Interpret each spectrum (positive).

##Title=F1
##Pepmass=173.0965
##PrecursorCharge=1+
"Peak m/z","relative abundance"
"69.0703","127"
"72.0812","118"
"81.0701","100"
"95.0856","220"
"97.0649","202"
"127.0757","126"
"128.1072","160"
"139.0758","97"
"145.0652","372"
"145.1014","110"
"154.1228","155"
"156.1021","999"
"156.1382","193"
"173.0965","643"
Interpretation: Composition C12H13O+; not identified further. This ion alone may not settle the call. Eluted at 129 s.

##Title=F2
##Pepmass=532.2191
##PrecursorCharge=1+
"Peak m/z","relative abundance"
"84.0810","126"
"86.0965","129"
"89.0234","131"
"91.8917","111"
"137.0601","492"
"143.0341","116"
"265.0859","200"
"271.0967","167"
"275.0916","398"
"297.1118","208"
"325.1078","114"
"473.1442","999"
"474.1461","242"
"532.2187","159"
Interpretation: Formula candidates: C27H34NO10+ (87% of fragment height). Under C27H34NO10+: peaks explained: 473.1442 C24H25O10+, 325.1078 C19H17O5+, 297.1118 C18H17O4+, 275.0916 C15H15O5+, 271.0967 C16H15O4+, 265.0859 C17H13O3+, 143.0341 C6H7O4+, 137.0601 C8H9O2+, 89.0234 C3H5O3+. Eluted at 153 s.

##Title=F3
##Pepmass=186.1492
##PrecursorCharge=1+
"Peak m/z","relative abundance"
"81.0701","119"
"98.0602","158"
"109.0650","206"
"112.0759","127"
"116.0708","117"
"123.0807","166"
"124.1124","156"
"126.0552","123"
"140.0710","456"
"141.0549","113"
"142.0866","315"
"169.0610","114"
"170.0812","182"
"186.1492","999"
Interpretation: Tentative composition C10H20NO2+. Confidence 0.88. Eluted at 31 s.
Chance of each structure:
Atagabalin, CC1CC(CN)(CC(=O)O)CC1C as [M+H]+: 0.24
Massoia lactone, CCCCCC1CC=CC(=O)O1 as [M+NH4]+: 0.04
not listed: 0.72
Peak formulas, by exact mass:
m/z 81.0701 C6H9+
m/z 98.0602 C5H8NO+ loss of C5H12O
m/z 109.0650 C7H9O+ loss of C3H11NO
m/z 112.0759 C6H10NO+ loss of C4H10O
m/z 116.0708 C5H10NO2+ loss of C5H10
m/z 123.0807 C8H11O+ loss of C2H9NO
m/z 124.1124 C8H14N+ loss of C2H6O2
m/z 142.0866 C7H12NO2+ loss of C3H8
m/z 186.1492 C10H20NO2+ precursor

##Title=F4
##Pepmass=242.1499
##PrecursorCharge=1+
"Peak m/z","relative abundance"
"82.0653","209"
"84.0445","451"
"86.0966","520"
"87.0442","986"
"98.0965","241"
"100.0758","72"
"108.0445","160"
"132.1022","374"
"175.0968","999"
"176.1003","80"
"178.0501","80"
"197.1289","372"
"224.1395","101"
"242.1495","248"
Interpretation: Composition C11H20N3O3+; not identified further. A better scan would help confirm this. Confidence 0.91. Eluted at 43 s.
Peak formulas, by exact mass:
m/z 82.0653 C5H8N+
m/z 84.0445 C4H6NO+
m/z 86.0966 C5H12N+
m/z 87.0442 C4H7O2+
m/z 98.0965 C6H12N+
m/z 100.0758 C5H10NO+
m/z 108.0445 C6H6NO+
m/z 132.1022 C6H14NO2+
m/z 197.1289 C10H17N2O2+ loss of CH3NO
m/z 224.1395 C11H18N3O2+ loss of H2O
m/z 242.1495 C11H20N3O3+ precursor

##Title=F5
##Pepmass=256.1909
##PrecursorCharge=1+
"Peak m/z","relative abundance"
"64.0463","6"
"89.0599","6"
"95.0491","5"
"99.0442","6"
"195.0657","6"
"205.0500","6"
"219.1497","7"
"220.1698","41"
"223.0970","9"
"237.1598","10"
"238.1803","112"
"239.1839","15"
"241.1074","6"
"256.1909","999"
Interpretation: Composition C14H26NO3+; not identified further. A better scan would help confirm this. Confidence 0.93. Eluted at 133 s.
Peak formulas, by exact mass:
m/z 95.0491 C6H7O+
m/z 99.0442 C5H7O2+
m/z 220.1698 C14H22NO+ loss of 2 H2O
m/z 238.1803 C14H24NO2+ loss of H2O
m/z 256.1909 C14H26NO3+ precursor

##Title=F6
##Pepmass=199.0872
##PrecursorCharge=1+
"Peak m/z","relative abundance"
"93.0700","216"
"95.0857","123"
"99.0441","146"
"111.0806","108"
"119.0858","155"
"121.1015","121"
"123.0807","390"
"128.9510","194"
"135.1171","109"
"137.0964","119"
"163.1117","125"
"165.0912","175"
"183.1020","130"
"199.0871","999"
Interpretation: Mass differences fit HCl to 163.1117. Small ions: 163.1117 C11H15O+, 137.0964 C9H13O+, 135.1171 C10H15+, 123.0807 C8H11O+, 121.1015 C9H13+, 119.0858 C9H11+, 111.0806 C7H11O+, 95.0857 C7H11+, 93.0700 C7H9+. Eluted at 151 s.

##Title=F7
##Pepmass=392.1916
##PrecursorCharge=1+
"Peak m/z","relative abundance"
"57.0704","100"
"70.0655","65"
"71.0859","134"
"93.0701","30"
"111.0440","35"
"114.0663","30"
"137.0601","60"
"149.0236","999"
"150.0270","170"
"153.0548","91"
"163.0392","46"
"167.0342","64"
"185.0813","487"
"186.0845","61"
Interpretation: Tentative composition C17H30NO9+. Confidence 0.60. Eluted at 128 s.
Peak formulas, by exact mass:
m/z 57.0704 C4H9+
m/z 71.0859 C5H11+
m/z 137.0601 C8H9O2+
m/z 149.0236 C8H5O3+
m/z 153.0548 C8H9O3+
m/z 163.0392 C9H7O3+
m/z 167.0342 C8H7O4+
m/z 185.0813 C9H13O4+

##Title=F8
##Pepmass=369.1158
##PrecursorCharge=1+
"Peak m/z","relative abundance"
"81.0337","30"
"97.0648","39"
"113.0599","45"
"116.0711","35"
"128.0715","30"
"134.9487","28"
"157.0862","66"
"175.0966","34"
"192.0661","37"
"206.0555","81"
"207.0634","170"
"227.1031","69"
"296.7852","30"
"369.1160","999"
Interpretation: Mass differences fit C6H10O5 to 207.0634. Small ions: 157.0862 C8H13O3+, 128.0715 C6H10NO2+, 116.0711 C5H10NO2+, 113.0599 C6H9O2+, 97.0648 C6H9O+, 81.0337 C5H5O+. Eluted at 45 s.

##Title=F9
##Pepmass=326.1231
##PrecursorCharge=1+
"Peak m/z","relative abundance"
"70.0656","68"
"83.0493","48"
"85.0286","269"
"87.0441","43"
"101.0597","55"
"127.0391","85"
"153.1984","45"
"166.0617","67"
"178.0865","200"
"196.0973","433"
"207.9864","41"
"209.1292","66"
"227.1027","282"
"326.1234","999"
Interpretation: Small ions: 127.0391 C6H7O3+, 101.0597 C5H9O2+, 87.0441 C4H7O2+, 85.0286 C4H5O2+, 83.0493 C5H7O+, 70.0656 C4H8N+. Commonly read as 70.0656 (proline immonium), though other structures fit. Eluted at 51 s.

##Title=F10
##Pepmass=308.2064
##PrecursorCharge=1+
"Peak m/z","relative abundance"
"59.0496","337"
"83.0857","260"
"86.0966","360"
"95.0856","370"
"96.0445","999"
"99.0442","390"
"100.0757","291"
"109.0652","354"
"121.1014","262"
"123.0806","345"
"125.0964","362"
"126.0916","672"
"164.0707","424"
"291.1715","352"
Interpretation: Tentative composition C14H30NO6+. Confidence 0.59. Eluted at 178 s.
Peak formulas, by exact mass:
m/z 59.0496 C3H7O+
m/z 83.0857 C6H11+
m/z 86.0966 C5H12N+
m/z 95.0856 C7H11+
m/z 96.0445 C5H6NO+
m/z 99.0442 C5H7O2+
m/z 100.0757 C5H10NO+
m/z 109.0652 C7H9O+
m/z 121.1014 C9H13+
m/z 123.0806 C8H11O+
m/z 125.0964 C8H13O+
m/z 126.0916 C7H12NO+
m/z 164.0707 C9H10NO2+

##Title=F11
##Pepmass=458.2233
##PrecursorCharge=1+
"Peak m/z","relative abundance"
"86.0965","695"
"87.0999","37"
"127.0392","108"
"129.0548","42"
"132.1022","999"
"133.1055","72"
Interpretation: Formula candidates: C18H36NO12+ (90% of fragment height). Under C18H36NO12+: main product ions: 129.0548 C6H9O3+, 127.0392 C6H7O3+. Eluted at 22 s.

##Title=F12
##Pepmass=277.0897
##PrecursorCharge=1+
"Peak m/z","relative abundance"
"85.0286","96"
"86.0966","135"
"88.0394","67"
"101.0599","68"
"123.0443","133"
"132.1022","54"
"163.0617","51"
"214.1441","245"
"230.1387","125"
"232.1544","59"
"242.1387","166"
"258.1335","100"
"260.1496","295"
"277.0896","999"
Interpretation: Small ions: 123.0443 C7H7O2+, 101.0599 C5H9O2+, 88.0394 C3H6NO2+, 86.0966 C5H12N+, 85.0286 C4H5O2+. Commonly read as 86.0966 (leucine or isoleucine immonium), though other structures fit. Eluted at 27 s.

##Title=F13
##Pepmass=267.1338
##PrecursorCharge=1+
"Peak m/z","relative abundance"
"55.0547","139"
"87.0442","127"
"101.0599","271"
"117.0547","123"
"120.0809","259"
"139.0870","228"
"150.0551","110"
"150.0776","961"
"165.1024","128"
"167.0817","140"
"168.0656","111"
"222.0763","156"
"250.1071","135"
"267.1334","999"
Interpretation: Tentative composition C13H19N2O4+. Confidence 0.56. Eluted at 30 s.
Peak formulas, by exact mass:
m/z 55.0547 C4H7+
m/z 87.0442 C4H7O2+
m/z 101.0599 C5H9O2+
m/z 117.0547 C5H9O3+
m/z 120.0809 C8H10N+
m/z 139.0870 C7H11N2O+
m/z 150.0551 C8H8NO2+
m/z 165.1024 C9H13N2O+
m/z 167.0817 C8H11N2O2+
m/z 168.0656 C8H10NO3+ loss of C5H9NO
m/z 222.0763 C11H12NO4+ loss of C2H7N
m/z 250.1071 C13H16NO4+ loss of NH3
m/z 267.1334 C13H19N2O4+ precursor

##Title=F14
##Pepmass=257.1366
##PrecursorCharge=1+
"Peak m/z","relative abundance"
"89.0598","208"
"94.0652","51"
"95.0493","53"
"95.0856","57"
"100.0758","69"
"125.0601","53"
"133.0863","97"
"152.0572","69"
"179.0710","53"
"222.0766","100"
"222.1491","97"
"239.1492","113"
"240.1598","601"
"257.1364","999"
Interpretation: Small ions: 133.0863 C6H13O3+, 100.0758 C5H10NO+, 95.0856 C7H11+, 95.0493 C6H7O+, 94.0652 C6H8N+, 89.0598 C4H9O2+. Commonly read as 133.0863 (polyethylene glycol unit), 89.0598 (polyethylene glycol unit), though other structures fit. Eluted at 59 s.

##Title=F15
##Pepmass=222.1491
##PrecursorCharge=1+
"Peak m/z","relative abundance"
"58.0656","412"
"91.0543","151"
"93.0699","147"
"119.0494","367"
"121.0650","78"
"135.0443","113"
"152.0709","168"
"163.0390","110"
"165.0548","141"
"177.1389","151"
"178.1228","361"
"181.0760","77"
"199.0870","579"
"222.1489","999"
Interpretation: Composition C13H20NO2+; not identified further. Confidence 0.99. Eluted at 149 s.
Peak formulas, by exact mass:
m/z 91.0543 C7H7+
m/z 93.0699 C7H9+
m/z 119.0494 C8H7O+
m/z 121.0650 C8H9O+
m/z 135.0443 C8H7O2+ loss of C5H13N
m/z 152.0709 C8H10NO2+ loss of C5H10
m/z 178.1228 C11H16NO+ loss of C2H4O
m/z 222.1489 C13H20NO2+ precursor

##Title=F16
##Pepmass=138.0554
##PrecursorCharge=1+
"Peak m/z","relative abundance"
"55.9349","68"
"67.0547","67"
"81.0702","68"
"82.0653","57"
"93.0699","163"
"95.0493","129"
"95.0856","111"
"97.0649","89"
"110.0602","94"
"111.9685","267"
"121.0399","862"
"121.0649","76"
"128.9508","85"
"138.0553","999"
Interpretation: Tentative composition C7H8NO2+. Eluted at 109 s.

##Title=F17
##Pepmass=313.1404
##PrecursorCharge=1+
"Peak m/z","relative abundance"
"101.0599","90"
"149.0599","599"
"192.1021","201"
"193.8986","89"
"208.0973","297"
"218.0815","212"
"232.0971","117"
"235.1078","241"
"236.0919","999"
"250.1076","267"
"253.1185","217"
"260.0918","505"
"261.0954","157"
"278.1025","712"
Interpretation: Ion C14H21N2O6+, likely [M+NH4]+ of C14H17NO6; structure open. Confidence 0.78. Eluted at 96 s.
Peak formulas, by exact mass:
m/z 101.0599 C5H9O2+
m/z 149.0599 C9H9O2+
m/z 192.1021 C11H14NO2+
m/z 208.0973 C11H14NO3+
m/z 218.0815 C12H12NO3+ loss of C2H9NO3
m/z 232.0971 C13H14NO3+ loss of CH7NO3
m/z 235.1078 C12H15N2O3+ loss of C2H6O3
m/z 236.0919 C12H14NO4+ loss of C2H7NO2
m/z 250.1076 C13H16NO4+ loss of CH5NO2
m/z 253.1185 C12H17N2O4+ loss of C2H4O2
m/z 260.0918 C14H14NO4+ loss of 2 H2O + NH3
m/z 278.1025 C14H16NO5+ loss of H2O + NH3

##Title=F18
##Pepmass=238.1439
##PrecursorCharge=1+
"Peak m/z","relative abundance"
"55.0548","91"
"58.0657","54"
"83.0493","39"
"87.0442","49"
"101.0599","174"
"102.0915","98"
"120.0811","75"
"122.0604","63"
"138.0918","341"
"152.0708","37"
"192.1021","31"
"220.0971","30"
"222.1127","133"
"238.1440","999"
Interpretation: Ion C13H20NO3+, likely [M+H]+ of C13H19NO3; structure open. Confidence 0.74. Eluted at 33 s.
Peak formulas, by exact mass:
m/z 55.0548 C4H7+
m/z 58.0657 C3H8N+
m/z 83.0493 C5H7O+
m/z 87.0442 C4H7O2+
m/z 101.0599 C5H9O2+
m/z 102.0915 C5H12NO+
m/z 120.0811 C8H10N+
m/z 122.0604 C7H8NO+
m/z 138.0918 C8H12NO+
m/z 152.0708 C8H10NO2+ loss of C5H10O
m/z 192.1021 C11H14NO2+ loss of C2H6O
m/z 222.1127 C12H16NO3+ loss of CH4
m/z 238.1440 C13H20NO3+ precursor

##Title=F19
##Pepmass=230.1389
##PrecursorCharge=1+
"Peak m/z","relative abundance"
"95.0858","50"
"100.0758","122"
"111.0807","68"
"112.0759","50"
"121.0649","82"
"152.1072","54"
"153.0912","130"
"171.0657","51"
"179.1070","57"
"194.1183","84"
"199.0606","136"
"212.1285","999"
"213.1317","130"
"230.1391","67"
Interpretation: Composition C11H20NO4+; not identified further. A better scan would help confirm this. Confidence 0.96. Eluted at 121 s.
Peak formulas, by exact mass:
m/z 95.0858 C7H11+
m/z 100.0758 C5H10NO+
m/z 111.0807 C7H11O+
m/z 112.0759 C6H10NO+
m/z 121.0649 C8H9O+
m/z 152.1072 C9H14NO+ loss of C2H6O3
m/z 153.0912 C9H13O2+ loss of C2H7NO2
m/z 171.0657 C8H11O4+ loss of C3H9N
m/z 194.1183 C11H16NO2+ loss of 2 H2O
m/z 212.1285 C11H18NO3+ loss of H2O
m/z 230.1391 C11H20NO4+ precursor

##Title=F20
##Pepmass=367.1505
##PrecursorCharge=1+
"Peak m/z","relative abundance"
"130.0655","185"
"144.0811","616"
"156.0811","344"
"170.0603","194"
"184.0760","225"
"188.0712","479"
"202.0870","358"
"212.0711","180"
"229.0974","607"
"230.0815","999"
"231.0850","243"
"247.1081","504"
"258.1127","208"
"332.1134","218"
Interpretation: Likely 1-beta-D-Glucopyranosyl-L-tryptophan, NC(Cc1cn(C2OC(CO)C(O)C(O)C2O)c2ccccc12)C(=O)O or a close isomer (C17H22N2O7, [M+H]+). Confidence 0.73. Eluted at 76 s.
Chance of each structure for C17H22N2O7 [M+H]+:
Tryptophan 2-C-mannoside, NC(Cc1c(C2OC(CO)C(O)C(O)C2O)[nH]c2ccccc12)C(=O)O: 0.30
O=C(O)C1Cc2c([nH]c3ccccc23)C(C(O)C(O)C(O)C(O)CO)N1: 0.12
1-beta-D-Glucopyranosyl-L-tryptophan, NC(Cc1cn(C2OC(CO)C(O)C(O)C2O)c2ccccc12)C(=O)O: 0.10
not listed: 0.48
Peak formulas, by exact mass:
m/z 130.0655 C9H8N+
m/z 144.0811 C10H10N+
m/z 156.0811 C11H10N+
m/z 170.0603 C11H8NO+
m/z 184.0760 C12H10NO+
m/z 188.0712 C11H10NO2+
m/z 202.0870 C12H12NO2+
m/z 229.0974 C13H13N2O2+
m/z 230.0815 C13H12NO3+
m/z 247.1081 C13H15N2O3+
m/z 258.1127 C15H16NO3+
m/z 332.1134 C17H18NO6+ loss of H2O + NH3

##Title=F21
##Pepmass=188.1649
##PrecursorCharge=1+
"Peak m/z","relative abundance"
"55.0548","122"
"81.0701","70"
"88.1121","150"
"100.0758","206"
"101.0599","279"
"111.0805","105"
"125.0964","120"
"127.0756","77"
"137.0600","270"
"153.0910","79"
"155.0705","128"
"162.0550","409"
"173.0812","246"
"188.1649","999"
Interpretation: Tentative composition C10H22NO2+. Eluted at 99 s.

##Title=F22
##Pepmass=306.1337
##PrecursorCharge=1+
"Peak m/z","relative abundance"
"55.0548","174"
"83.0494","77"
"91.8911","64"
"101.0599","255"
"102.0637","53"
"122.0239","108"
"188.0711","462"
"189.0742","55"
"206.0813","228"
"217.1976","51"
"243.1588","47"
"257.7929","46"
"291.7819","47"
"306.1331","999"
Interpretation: Tentative composition C16H20NO5+. A better scan would help confirm this. Confidence 0.82. Eluted at 109 s.
Peak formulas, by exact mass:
m/z 55.0548 C4H7+
m/z 83.0494 C5H7O+
m/z 101.0599 C5H9O2+
m/z 122.0239 C6H4NO2+
m/z 188.0711 C11H10NO2+
m/z 206.0813 C11H12NO3+
m/z 306.1331 C16H20NO5+ precursor

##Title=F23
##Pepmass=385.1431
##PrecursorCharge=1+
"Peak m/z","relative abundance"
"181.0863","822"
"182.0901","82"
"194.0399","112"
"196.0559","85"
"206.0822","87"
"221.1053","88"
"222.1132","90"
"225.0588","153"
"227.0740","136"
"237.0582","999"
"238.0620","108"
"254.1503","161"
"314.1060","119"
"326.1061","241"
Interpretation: Ion C17H25N2O6S+, likely [M+H]+ of C17H24N2O6S; structure open. Confidence 0.71. Eluted at 123 s.
Peak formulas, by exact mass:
m/z 181.0863 C10H13O3+
m/z 194.0399 C10H10O2S+•
m/z 206.0822 C11H12NO3+
m/z 222.1132 C12H16NO3+
m/z 225.0588 C11H13O3S+
m/z 227.0740 C11H15O3S+
m/z 237.0582 C12H13O3S+
m/z 314.1060 C14H20NO5S+ loss of C3H5NO
m/z 326.1061 C15H20NO5S+ loss of C2H5NO

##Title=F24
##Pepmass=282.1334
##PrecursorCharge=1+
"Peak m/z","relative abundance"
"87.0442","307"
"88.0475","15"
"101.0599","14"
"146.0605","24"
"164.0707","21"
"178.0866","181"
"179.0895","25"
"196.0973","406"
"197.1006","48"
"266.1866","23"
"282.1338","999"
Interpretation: [M+H]+ of C14H19NO5; best candidate, uncertain: Sanfetrinem, COC1CCCC2C1=C(C(=O)O)N1C(=O)C(C(C)O)C21. Confidence 0.52. Eluted at 46 s.
Chance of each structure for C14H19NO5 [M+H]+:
Sanfetrinem, COC1CCCC2C1=C(C(=O)O)N1C(=O)C(C(C)O)C21: 0.52
COC1CCC2C(=C(C(=O)O)N3C(=O)C(C(C)O)C23)C1: 0.08
not listed: 0.40
Peak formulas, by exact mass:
m/z 87.0442 C4H7O2+
m/z 146.0605 C9H8NO+
m/z 164.0707 C9H10NO2+
m/z 178.0866 C10H12NO2+
m/z 196.0973 C10H14NO3+ loss of C4H6O2
m/z 282.1338 C14H20NO5+ precursor

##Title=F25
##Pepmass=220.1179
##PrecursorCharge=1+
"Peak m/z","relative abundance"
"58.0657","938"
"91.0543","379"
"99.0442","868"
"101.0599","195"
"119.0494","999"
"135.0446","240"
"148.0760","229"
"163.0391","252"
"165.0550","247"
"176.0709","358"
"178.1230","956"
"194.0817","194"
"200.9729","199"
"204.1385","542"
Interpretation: Ion C9H18NO5+, likely [M+H]+ of C9H17NO5; structure open. A better scan would help confirm this. Confidence 0.72. Eluted at 60 s.
Peak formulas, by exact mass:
m/z 58.0657 C3H8N+
m/z 91.0543 C7H7+
m/z 99.0442 C5H7O2+
m/z 101.0599 C5H9O2+
m/z 119.0494 C8H7O+
m/z 135.0446 C8H7O2+ loss of CH11NO3
m/z 148.0760 C9H10NO+ loss of H8O4

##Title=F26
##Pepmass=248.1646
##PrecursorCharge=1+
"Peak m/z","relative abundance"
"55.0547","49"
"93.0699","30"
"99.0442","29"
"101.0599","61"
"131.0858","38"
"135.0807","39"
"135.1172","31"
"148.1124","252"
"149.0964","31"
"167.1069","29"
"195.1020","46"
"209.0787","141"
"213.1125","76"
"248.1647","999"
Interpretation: Tentative composition C15H22NO2+. Confidence 0.71. Eluted at 148 s.
Peak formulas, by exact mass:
m/z 55.0547 C4H7+
m/z 93.0699 C7H9+
m/z 99.0442 C5H7O2+
m/z 101.0599 C5H9O2+
m/z 131.0858 C10H11+
m/z 135.0807 C9H11O+
m/z 135.1172 C10H15+
m/z 148.1124 C10H14N+
m/z 149.0964 C10H13O+ loss of C5H9NO
m/z 167.1069 C10H15O2+ loss of C5H7N
m/z 248.1647 C15H22NO2+ precursor

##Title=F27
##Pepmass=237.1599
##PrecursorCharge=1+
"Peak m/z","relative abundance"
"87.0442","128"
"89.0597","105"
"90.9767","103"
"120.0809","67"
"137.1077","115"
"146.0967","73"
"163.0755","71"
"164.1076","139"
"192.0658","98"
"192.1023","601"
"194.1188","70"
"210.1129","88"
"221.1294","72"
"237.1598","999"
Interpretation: Tentative composition C13H21N2O2+. Confidence 0.82. Eluted at 78 s.
Peak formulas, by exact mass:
m/z 87.0442 C4H7O2+
m/z 120.0809 C8H10N+
m/z 137.1077 C8H13N2+
m/z 146.0967 C10H12N+ loss of C3H9NO2
m/z 163.0755 C10H11O2+ loss of C3H10N2
m/z 164.1076 C10H14NO+ loss of C3H7NO
m/z 192.1023 C11H14NO2+ loss of C2H7N
m/z 194.1188 C11H16NO2+ loss of C2H5N
m/z 221.1294 C12H17N2O2+ loss of CH4
m/z 237.1598 C13H21N2O2+ precursor

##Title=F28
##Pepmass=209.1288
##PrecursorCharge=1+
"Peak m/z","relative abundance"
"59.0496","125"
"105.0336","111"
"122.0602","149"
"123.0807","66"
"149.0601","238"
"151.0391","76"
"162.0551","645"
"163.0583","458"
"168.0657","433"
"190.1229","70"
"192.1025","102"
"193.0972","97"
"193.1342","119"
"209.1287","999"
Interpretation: Composition C11H17N2O2+; not identified further. A better scan would help confirm this. Eluted at 118 s.

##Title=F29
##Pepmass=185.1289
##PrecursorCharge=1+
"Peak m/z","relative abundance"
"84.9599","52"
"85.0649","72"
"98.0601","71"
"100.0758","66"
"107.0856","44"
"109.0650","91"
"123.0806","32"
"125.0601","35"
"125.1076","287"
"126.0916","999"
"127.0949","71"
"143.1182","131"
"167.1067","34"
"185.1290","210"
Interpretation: Ion C9H17N2O2+, likely [M+H]+ of C9H16N2O2; structure open. Confidence 0.88. Eluted at 45 s.
Chance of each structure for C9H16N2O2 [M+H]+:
N-[3-(2-oxopyrrolidin-1-yl)propyl]acetamide, CC(=O)NCCCN1CCCC1=O: 0.27
N-(4-acetamidobutyl)prop-2-enamide, C=CC(=O)NCCCCNC(C)=O (in silico): 0.04
not listed: 0.69
Peak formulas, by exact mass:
m/z 85.0649 C5H9O+
m/z 98.0601 C5H8NO+ loss of C4H9NO
m/z 100.0758 C5H10NO+ loss of C4H7NO
m/z 107.0856 C8H11+ loss of CH6N2O2
m/z 109.0650 C7H9O+ loss of C2H8N2O
m/z 125.1076 C7H13N2+ loss of C2H4O2
m/z 126.0916 C7H12NO+ loss of C2H5NO
m/z 143.1182 C7H15N2O+ loss of C2H2O
m/z 185.1290 C9H17N2O2+ precursor

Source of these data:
Sample origin: Homo sapiens
Acquired on: Q Exactive
Study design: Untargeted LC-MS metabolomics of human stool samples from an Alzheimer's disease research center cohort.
Run details: material: stool
Data set: U19 Stanford ADRC Samples
Repository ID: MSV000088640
